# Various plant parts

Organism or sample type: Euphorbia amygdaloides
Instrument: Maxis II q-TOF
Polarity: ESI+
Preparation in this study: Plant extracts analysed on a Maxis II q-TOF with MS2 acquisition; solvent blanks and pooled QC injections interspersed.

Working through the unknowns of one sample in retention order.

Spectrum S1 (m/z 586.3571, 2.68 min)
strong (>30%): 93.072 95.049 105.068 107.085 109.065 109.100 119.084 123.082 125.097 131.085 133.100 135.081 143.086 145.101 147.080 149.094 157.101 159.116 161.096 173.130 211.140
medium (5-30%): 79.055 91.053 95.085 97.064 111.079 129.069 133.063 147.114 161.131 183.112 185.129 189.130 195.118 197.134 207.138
C30H52NO10+; most likely C30H48O10 as [M+NH4]+. No structure assigned.

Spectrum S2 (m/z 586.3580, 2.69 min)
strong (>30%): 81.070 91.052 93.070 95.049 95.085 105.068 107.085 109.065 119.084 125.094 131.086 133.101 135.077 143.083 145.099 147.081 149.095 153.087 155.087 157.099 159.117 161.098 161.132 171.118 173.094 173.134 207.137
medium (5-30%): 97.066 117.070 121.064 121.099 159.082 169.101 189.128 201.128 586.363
Ion formula C30H52NO10+; adduct and structure open. A better scan would help confirm this.

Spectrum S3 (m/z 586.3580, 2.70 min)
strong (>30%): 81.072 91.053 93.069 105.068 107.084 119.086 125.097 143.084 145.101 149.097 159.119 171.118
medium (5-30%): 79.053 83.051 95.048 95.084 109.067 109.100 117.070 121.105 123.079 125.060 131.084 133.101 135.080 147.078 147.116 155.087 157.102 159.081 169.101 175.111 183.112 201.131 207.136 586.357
Ion formula C30H52NO10+; adduct and structure open. A better scan would help confirm this.

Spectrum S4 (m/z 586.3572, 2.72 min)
strong (>30%): 83.049 [C5H7O+] 91.053 [C7H7+] 93.070 [C7H9+] 95.046 95.085 [C7H11+] 105.070 [C8H9+] 107.084 109.067 109.101 [C8H13+] 117.069 [C9H9+] 119.086 123.079 125.095 [C8H13O+] 131.088 133.101 135.080 [C9H11O+] 141.069 [C11H9+] 143.083 145.101 [C11H13+] 147.081 [C10H11O+] 149.093 157.101 [C12H13+] 161.097 171.117 173.094 [C12H13O+] 586.362 [precursor]
medium (5-30%): 81.069 [C6H9+] 107.051 121.101 158.107 159.117 165.078 [C9H11NO2+•] 197.128 201.125 [C14H17O+] 207.136 [C13H19O2+] 209.130
Ion formula C30H52NO10+; adduct and structure open. A better scan would help confirm this.

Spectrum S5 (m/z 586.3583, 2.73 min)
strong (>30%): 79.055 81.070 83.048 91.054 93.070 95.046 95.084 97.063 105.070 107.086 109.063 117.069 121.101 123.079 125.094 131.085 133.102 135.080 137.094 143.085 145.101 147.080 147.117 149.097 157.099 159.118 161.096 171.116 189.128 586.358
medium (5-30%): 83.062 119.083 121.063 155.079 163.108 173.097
Ion formula C30H52NO10+; adduct and structure open. A better scan would help confirm this.

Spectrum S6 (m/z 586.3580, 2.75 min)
strong (>30%): 81.069 [C6H9+] 83.050 [C5H7O+] 91.053 [C7H7+] 93.069 [C7H9+] 95.048 [C6H7O+] 105.069 [C8H9+] 107.083 109.064 [C7H9O+] 109.103 111.079 [C7H11O+] 117.069 [C9H9+] 119.084 [C9H11+] 121.099 125.096 [C8H13O+] 129.068 [C10H9+] 131.085 [C10H11+] 133.099 135.082 137.094 141.091 143.085 [C11H11+] 145.102 147.080 [C10H11O+] 147.115 149.096 [C10H13O+] 157.100 [C12H13+] 159.083 159.115 [C12H15+] 163.114 173.134 175.108
medium (5-30%): 79.053 [C6H7+] 121.068 177.090 [C11H13O2+] 183.113 586.364
C30H52NO10+; most likely C30H48O10 as [M+NH4]+. No structure assigned.

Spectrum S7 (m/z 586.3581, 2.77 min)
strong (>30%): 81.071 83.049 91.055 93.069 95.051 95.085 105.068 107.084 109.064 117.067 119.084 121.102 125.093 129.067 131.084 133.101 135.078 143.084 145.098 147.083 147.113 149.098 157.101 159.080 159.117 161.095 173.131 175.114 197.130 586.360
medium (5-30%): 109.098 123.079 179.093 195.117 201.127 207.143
Ion formula C30H52NO10+; adduct and structure open. A better scan would help confirm this.

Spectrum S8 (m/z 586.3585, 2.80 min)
strong (>30%): 81.073 91.053 [C7H7+] 93.071 95.048 [C6H7O+] 95.084 [C7H11+] 105.069 [C8H9+] 107.084 109.064 [C7H9O+] 109.104 119.085 [C9H11+] 125.095 [C8H13O+] 129.070 [C10H9+] 131.084 [C10H11+] 133.101 135.082 137.096 [C9H13O+] 142.081 143.085 [C11H11+] 145.102 147.117 [C11H15+] 149.097 157.099 159.121 161.133 169.103 171.114 173.131 [C13H17+] 183.114 586.362 [precursor]
medium (5-30%): 83.047 97.064 [C6H9O+] 151.079 155.085 [C12H11+] 185.139 197.136 215.142 [C15H19O+]
C30H52NO10+; most likely C30H48O10 as [M+NH4]+. No structure assigned. A better scan would help confirm this.

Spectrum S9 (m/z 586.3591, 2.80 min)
strong (>30%): 81.069 [C6H9+] 93.071 95.049 [C6H7O+] 105.068 [C8H9+] 107.085 [C8H11+] 109.063 119.085 [C9H11+] 125.094 131.084 [C10H11+] 133.062 133.099 135.080 [C9H11O+] 143.085 [C11H11+] 145.100 [C11H13+] 147.082 149.096 [C10H13O+] 157.100 [C12H13+] 159.076 159.115 163.112 171.115 [C13H15+] 181.100 [C14H13+] 586.355 [precursor]
medium (5-30%): 91.061 95.087 97.065 [C6H9O+] 117.070 [C9H9+] 121.066 129.072 135.118 147.116 [C11H15+] 155.087 173.094 175.111 [C12H15O+] 183.114 189.128
C30H52NO10+; most likely C30H48O10 as [M+NH4]+. No structure assigned. A better scan would help confirm this.

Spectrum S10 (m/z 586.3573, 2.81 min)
strong (>30%): 81.071 93.070 [C7H9+] 95.048 95.086 [C7H11+] 97.065 105.068 [C8H9+] 107.086 [C8H11+] 109.065 [C7H9O+] 109.101 [C8H13+] 117.070 [C9H9+] 119.085 [C9H11+] 121.103 123.078 125.094 129.070 131.086 [C10H11+] 133.101 143.085 [C11H11+] 145.105 147.077 149.094 155.085 [C12H11+] 157.099 159.113 161.093 161.131 169.099 171.119 173.129 181.098 197.131 [C15H17+] 201.125 207.126 586.353 [precursor]
medium (5-30%): 159.080 [C11H11O+] 195.120
Ion formula C30H52NO10+; adduct and structure open. A better scan would help confirm this.

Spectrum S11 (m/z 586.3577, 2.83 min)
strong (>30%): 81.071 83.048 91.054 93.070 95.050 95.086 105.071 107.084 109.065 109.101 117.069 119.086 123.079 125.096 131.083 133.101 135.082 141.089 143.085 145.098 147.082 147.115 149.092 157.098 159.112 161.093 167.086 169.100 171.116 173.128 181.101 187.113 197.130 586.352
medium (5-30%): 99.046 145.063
Ion formula C30H52NO10+; adduct and structure open. A better scan would help confirm this.

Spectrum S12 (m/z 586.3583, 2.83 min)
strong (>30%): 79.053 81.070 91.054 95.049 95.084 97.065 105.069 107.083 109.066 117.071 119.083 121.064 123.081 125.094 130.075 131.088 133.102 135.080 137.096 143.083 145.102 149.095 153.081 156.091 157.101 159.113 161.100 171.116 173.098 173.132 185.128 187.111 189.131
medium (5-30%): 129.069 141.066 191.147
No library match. Formula: undetermined. Fragments with one fitting formula: 173.132 C13H17+, 171.116 C13H15+, 157.101 C12H13+, 149.095 C10H13O+, 135.080 C9H11O+, 129.069 C10H9+, 121.064 C8H9O+, 105.069 C8H9+, 95.049 C6H7O+, 91.054 C7H7+, 81.070 C6H9+, 79.053 C6H7+.

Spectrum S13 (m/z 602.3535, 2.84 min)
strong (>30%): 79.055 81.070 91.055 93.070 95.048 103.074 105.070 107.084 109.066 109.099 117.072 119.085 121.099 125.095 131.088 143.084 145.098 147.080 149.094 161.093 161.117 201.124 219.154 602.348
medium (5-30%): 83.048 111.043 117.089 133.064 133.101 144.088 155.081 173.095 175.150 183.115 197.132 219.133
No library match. Formula: undetermined. Fragments with one fitting formula: 155.081 C7H11N2O2+, 119.085 C9H11+, 105.070 C8H9+, 81.070 C6H9+.

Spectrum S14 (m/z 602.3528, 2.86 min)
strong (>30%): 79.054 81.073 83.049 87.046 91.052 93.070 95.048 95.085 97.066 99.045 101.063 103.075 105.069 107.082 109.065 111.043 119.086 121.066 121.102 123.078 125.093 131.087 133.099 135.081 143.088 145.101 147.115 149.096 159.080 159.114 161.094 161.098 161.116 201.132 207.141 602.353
Ion formula probably C30H52NO11+.

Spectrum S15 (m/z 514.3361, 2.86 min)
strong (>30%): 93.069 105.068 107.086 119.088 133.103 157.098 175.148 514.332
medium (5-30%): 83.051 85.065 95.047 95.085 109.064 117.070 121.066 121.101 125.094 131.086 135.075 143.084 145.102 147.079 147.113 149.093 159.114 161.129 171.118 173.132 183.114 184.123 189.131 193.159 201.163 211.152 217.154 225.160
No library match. Formula: undetermined. Fragments with one fitting formula: 117.070 C9H9+, 95.085 C7H11+, 93.069 C7H9+, 85.065 C5H9O+.

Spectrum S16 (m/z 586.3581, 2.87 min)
strong (>30%): 81.071 91.055 93.071 95.048 [C6H7O+] 95.085 [C7H11+] 105.069 [C8H9+] 107.086 [C8H11+] 109.066 119.085 [C9H11+] 125.094 [C8H13O+] 131.086 [C10H11+] 133.065 133.101 143.085 [C11H11+] 145.102 147.081 [C10H11O+] 149.095 [C10H13O+] 157.098 159.083 586.351 [precursor]
medium (5-30%): 83.048 [C5H7O+] 97.064 [C6H9O+] 107.047 109.100 [C8H13+] 121.065 [C8H9O+] 121.100 123.081 141.089 147.115 159.115 [C12H15+] 165.096 173.097 173.133 187.114 197.135 201.125
C30H52NO10+; most likely C30H48O10 as [M+NH4]+. No structure assigned. A better scan would help confirm this.
